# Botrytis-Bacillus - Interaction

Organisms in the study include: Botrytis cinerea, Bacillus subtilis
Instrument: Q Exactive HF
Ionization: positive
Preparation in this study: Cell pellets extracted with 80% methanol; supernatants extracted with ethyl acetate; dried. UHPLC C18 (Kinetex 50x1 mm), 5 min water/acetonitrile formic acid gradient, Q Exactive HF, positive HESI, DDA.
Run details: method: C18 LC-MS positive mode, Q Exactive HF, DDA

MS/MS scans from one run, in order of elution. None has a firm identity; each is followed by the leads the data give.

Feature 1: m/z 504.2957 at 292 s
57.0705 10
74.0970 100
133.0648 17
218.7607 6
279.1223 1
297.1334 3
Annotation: Tentative formulas, best first: C28H42NO7+ 0.67. Under C28H42NO7+: fragments: 133.0648 C9H9O+, 57.0705 C4H9+.

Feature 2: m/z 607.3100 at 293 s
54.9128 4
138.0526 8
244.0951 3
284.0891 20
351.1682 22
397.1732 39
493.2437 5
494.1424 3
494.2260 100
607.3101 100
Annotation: Tentative formulas, best first: C31H44N4NaO7+ 0.11.

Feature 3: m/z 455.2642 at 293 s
69.0703 41 C5H9+
109.1011 36 C8H13+
111.0441 34 C6H7O2+
113.0600 65 C6H9O2+
121.1013 77 C9H13+
133.1010 33 C10H13+
135.0804 51 C9H11O+
163.1116 98 C11H15O+
191.1064 25 C12H15O2+
209.1171 100 C12H17O3+
Annotation: Ion C24H39O8+, likely [M+H]+ of C24H38O8; structure open. (p = 0.76).
Candidates, with the chance of each: Botcinin b, CCCCCCC(O)C=CC(=O)OC1C(C)OC2(C)C(OC(C)=O)C(C)C(=O)OC2C1C as [M+H]+, p=0.11 | CCCCCCC(O)C=CC(=O)OC1C(C)C(O)C2(C)OC1(C)C1(C)OC(=O)C(C)C2O1 as [M+H]+, p=0.06 | 3-O-acetylhomobotcinolide, CCCCCCC(O)C=CC(=O)OC1C(C)OC(=O)C(C)C(OC(C)=O)C(C)(O)C(O)C1C as [M+H-H2O]+, p=0.04 | something else, p=0.79

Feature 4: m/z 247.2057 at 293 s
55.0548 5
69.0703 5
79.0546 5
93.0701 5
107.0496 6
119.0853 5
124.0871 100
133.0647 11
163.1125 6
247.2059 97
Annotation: Best ion formula, uncertain: C17H27O+.

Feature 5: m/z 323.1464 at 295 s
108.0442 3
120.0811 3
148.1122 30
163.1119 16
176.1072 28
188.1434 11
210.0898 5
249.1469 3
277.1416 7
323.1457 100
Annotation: Mass differences fit CH2O2 to 277.1416, C2H2O3 to 249.1469. By mass alone: 163.1119 C11H15O+, 148.1122 C10H14N+, 120.0811 C8H10N+, 108.0442 C6H6NO+.

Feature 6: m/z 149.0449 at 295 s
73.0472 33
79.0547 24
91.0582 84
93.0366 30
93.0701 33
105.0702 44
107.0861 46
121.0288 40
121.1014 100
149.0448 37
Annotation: By mass alone: 79.0547 C6H7+.

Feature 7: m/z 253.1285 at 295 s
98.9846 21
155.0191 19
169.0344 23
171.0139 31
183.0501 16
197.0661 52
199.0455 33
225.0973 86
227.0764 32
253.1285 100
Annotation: Mass differences fit C2H4 to 225.0973, C4H8 to 197.0661.

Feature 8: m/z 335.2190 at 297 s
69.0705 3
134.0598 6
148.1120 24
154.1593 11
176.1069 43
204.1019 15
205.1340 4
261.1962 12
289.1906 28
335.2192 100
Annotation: By mass alone: 154.1593 C10H20N+, 148.1120 C10H14N+, 69.0705 C5H9+.

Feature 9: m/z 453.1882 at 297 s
133.0641 12 C9H9O+
200.0665 5
203.0275 6
303.1192 8
453.1882 100 C24H30NaO7+ precursor
Annotation: Best ion formula, uncertain: C24H30NaO7+. Another ion of the same compound would help confirm this. (p = 0.81)

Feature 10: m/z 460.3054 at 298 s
74.0971 6 C4H12N+
99.0812 8 C6H11O+
107.0858 7 C8H11+
119.0858 63 C9H11+
120.0810 100 C8H10N+
135.0803 21 C9H11O+
166.0862 35 C9H12NO2+
218.9175 22
277.2162 11 C18H29O2+ loss of C9H13NO3
295.2257 7
Annotation: Ion C27H42NO5+, likely [M+H]+ of C27H41NO5; structure open. Likely class: Carboxylic acids and derivatives. (p = 0.77)

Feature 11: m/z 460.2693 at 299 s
69.0339 7 C4H5O+
107.0856 9 C8H11+
119.0857 100 C9H11+
120.0809 32
133.0642 3
135.0807 31 C9H11O+
166.0855 12
223.1352 10
295.2279 3
458.4066 3
Annotation: Best ion formula, uncertain: C26H38NO6+. A better scan would help confirm this. (p = 0.70)

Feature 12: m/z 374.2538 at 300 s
57.0706 12 C4H9+
74.0970 100 C4H12N+
90.0466 2
129.0914 3
150.8523 2
185.1539 10 C11H21O2+ loss of C8H15NO4
200.0703 2
218.2064 19
303.3089 3
303.3414 3
Annotation: Best ion formula, uncertain: C19H36NO6+. (p = 0.71)

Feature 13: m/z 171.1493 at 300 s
55.0549 19 C4H7+ loss of C5H12N2O
69.0705 4
72.0450 93 C3H6NO+ loss of C6H13N
83.0860 28 C6H11+ loss of C3H8N2O
89.0714 100 C3H9N2O+ loss of C6H10
92.0499 2
100.1123 15 C6H14N+ loss of C3H5NO
111.0809 4 C7H11O+ loss of C2H8N2
125.0960 12 C8H13O+ loss of CH6N2
171.1492 94 C9H19N2O+ precursor
Annotation: Ion C9H19N2O+, likely [M+H]+ of C9H18N2O; structure open. (p = 0.89).
Candidates for C9H18N2O [M+H]+, with the chance of each: 3-Cyclohexyl-1,1-dimethylurea, CN(C)C(=O)NC1CCCCC1, p=0.27 | something else, p=0.73

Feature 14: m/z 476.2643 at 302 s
61.8942 5
69.0344 7 C4H5O+
109.1005 5 C8H13+
120.0807 8
133.0650 100 C9H9O+
136.0759 11
166.0853 6
222.2650 12
Annotation: Best ion formula, uncertain: C26H38NO7+. A better scan would help confirm this. (p = 0.69).
Candidates for C26H34O7 [M+NH4]+, with the chance of each: 1,3-Dideacetyl-7-Deacetoxy-7-Oxokhivorin, CC1(C)C(O)CC(O)C2(C)C1CC(=O)C1(C)C2CCC2(C)C(c3ccoc3)OC(=O)C3OC321, p=0.11 | something else, p=0.89

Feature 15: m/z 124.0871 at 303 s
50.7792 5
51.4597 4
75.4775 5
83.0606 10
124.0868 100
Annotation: The ion is C6H10N3+. A better scan would help confirm this.

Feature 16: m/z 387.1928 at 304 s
55.0548 5 C4H7+
57.0705 18 C4H9+
71.0496 20 C4H7O+
83.0497 24 C5H7O+
101.0599 8 C5H9O2+
175.0155 100
227.0474 5
231.0778 16 C12H11N2O3+ loss of C9H16O2
275.0678 23 C13H11N2O5+ loss of C8H16
331.1303 92 C17H19N2O5+ loss of C4H8
Annotation: Best ion formula, uncertain: C21H27N2O5+. (p = 0.75)

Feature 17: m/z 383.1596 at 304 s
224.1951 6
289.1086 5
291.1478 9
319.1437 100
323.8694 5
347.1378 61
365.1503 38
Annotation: Best ion formula, uncertain: C21H23N2O5+.

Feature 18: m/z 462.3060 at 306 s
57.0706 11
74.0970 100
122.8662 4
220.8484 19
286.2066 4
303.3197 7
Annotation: Tentative formulas, best first: C23H44NO8+ 0.17. By mass alone: 74.0970 C4H12N+.

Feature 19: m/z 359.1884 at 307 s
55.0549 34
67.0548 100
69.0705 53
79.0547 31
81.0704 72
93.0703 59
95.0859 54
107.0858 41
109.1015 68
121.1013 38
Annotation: By mass alone: 121.1013 C9H13+, 109.1015 C8H13+, 107.0858 C8H11+, 95.0859 C7H11+, 93.0703 C7H9+, 81.0704 C6H9+, 79.0547 C6H7+, 69.0705 C5H9+, 67.0548 C5H7+.

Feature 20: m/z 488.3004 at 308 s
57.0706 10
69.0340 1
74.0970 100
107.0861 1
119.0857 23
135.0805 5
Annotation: Tentative formulas, best first: C28H42NO6+ 0.82. Under C28H42NO6+: fragments: 135.0805 C9H11O+, 119.0857 C9H11+, 74.0970 C4H12N+, 57.0706 C4H9+.

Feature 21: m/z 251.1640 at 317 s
57.0706 100 C4H9+ loss of C11H14O3
69.0281 2
139.0391 24 C7H7O3+ loss of C8H16
195.1015 100 C11H15O3+ loss of C4H8
233.2540 3
251.1643 68 C15H23O3+ precursor
Annotation: [M+H]+ of C15H22O3; best candidate, uncertain: 3,5-Di-Tert-Butyl-4-Hydroxybenzoic Acid, CC(C)(C)c1cc(C(=O)O)cc(C(C)(C)C)c1O. Likely class: Benzene and substituted derivatives. (p = 0.52).
Candidates for C15H22O3 [M+H]+, with the chance of each: 3,5-Di-Tert-Butyl-4-Hydroxybenzoic Acid, CC(C)(C)c1cc(C(=O)O)cc(C(C)(C)C)c1O, p=0.52 | something else, p=0.48

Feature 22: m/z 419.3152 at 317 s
57.0705 56 C4H9+
71.0861 100 C5H11+
85.1018 51 C6H13+
131.0231 4
149.0233 94 C8H5O3+
220.9093 19
241.7998 4
384.0100 4
386.4779 4
417.3937 4
Annotation: Ion C26H43O4+, likely [M+H]+ of C26H42O4; structure open. Likely class: Benzene and substituted derivatives. (p = 0.97).
Candidates for C26H42O4 [M+H]+, with the chance of each: Diisononyl phthalate, CC(C)CCCCCCOC(=O)c1ccccc1C(=O)OCCCCCCC(C)C, p=0.30 | Bis(3,5,5-trimethylhexyl) phthalate, CC(CCOC(=O)c1ccccc1C(=O)OCCC(C)CC(C)(C)C)CC(C)(C)C, p=0.05 | bis(2,4-dimethylheptyl) benzene-1,2-dicarboxylate, CCCC(C)CC(C)COC(=O)c1ccccc1C(=O)OCC(C)CC(C)CCC, p=0.03 | something else, p=0.62

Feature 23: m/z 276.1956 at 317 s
57.0705 26 C4H9+
161.0960 100 C11H13O+ loss of C6H13NO
175.1120 8 C12H15O+ loss of C5H11NO
189.1638 8 C14H21+ loss of C3H5NO2
203.1061 19 C13H15O2+ loss of C4H11N
217.1588 25 C15H21O+ loss of C2H5NO
231.1737 10
234.1853 36 C15H24NO+ loss of C2H2O
259.1688 11
276.1959 7 C17H26NO2+ precursor
Annotation: Ion C17H26NO2+, likely [M+H]+ of C17H25NO2; structure open. (p = 0.75)

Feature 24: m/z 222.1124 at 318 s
73.0473 9
82.0653 14 C5H8N+ loss of C7H8O3
91.0576 16
110.0602 13 C6H8NO+ loss of C6H8O2
138.0545 21 C7H8NO2+ loss of C5H8O
148.1119 13 C10H14N+ loss of C2H2O3
186.0915 6 C12H12NO+ loss of 2 H2O
194.1170 16 C11H16NO2+ loss of CO
204.1018 33 C12H14NO2+ loss of H2O
222.1124 100 C12H16NO3+ precursor
Annotation: Ion C12H16NO3+, likely [M+H]+ of C12H15NO3; structure open. (p = 0.86)

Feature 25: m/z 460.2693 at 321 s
69.0339 5 C4H5O+
83.0496 2
107.0856 7 C8H11+
111.0442 2
119.0857 100 C9H11+
120.0806 10 C8H10N+
129.0546 4
135.0804 27 C9H11O+
147.0645 2
166.0854 5
Annotation: The ion is C26H38NO6+. A better scan would help confirm this. (p = 0.93)

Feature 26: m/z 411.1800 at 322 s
65.0390 4 C5H5+
69.0338 4
83.0495 11 C5H7O+
93.0339 47 C6H5O+
107.0851 3
111.0442 32 C6H7O2+
133.0648 100 C9H9O+
151.0745 6
222.2829 10
243.1005 10
Annotation: Ion C24H27O6+, likely [M+H]+ of C24H26O6; structure open. (p = 0.74).
Candidates for C24H26O6 [M+H]+, with the chance of each: CCc1ccc(C(=O)OC2COC3C(OC(=O)c4ccc(CC)cc4)COC23)cc1, p=0.49 | something else, p=0.51

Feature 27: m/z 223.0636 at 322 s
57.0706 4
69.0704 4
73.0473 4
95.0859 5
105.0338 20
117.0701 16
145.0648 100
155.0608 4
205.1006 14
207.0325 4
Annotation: Likely metal adduct ion. A better scan would help confirm this. (p = 0.82)

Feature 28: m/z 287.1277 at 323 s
119.0849 4 C9H11+ loss of C8H8O4
159.0810 7 C11H11O+ loss of C6H8O3
160.1335 4
177.8200 4
203.0698 10 C12H11O3+ loss of C5H8O
225.0879 4
227.0697 10
231.0649 100 C13H11O4+ loss of C4H8
241.1217 60
269.1172 23 C17H17O3+ loss of H2O
Annotation: Ion C17H19O4+, likely [M+H]+ of C17H18O4; structure open. (p = 0.71)

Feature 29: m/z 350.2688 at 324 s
81.0703 14 C6H9+
90.0554 100 C3H8NO2+
93.0702 13 C7H9+
95.0858 10 C7H11+
107.0856 12 C8H11+
121.1014 10 C9H13+
135.1166 8 C10H15+
243.2108 7 C18H27+ loss of C3H9NO3
261.2209 10 C18H29O+ loss of C3H7NO2
304.1702 9
Annotation: Tentatively the lipid FA 18:3 amide of alanine (C21H35NO3, [M+H]+). (p = 0.74)

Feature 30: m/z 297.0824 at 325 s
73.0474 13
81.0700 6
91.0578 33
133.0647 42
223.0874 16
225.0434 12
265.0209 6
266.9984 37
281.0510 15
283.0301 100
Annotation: Likely metal adduct ion. (p = 0.52)

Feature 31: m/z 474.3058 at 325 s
57.0704 12 C4H9+
64.0754 6
74.0970 100 C4H12N+
133.0647 12 C9H9O+
247.8304 5
438.0912 6
Annotation: Best ion formula, uncertain: C24H44NO8+. Another ion of the same compound would help confirm this. (p = 0.63)

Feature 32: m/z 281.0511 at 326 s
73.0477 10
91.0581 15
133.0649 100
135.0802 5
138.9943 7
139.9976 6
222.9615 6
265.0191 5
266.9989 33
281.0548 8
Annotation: Likely siloxane background ion. (p = 0.95)

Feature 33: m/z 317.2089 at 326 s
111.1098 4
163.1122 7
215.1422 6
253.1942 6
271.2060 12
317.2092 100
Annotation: Best ion formula, uncertain: C18H30NaO3+. A better scan would help confirm this.

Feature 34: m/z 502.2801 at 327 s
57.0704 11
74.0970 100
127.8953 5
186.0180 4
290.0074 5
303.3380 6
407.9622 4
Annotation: Tentatively the lipid LPE 18:2 (C23H44NO7P, [M+Na]+). The selected precursor is its M+2 isotope peak. (p = 0.55)
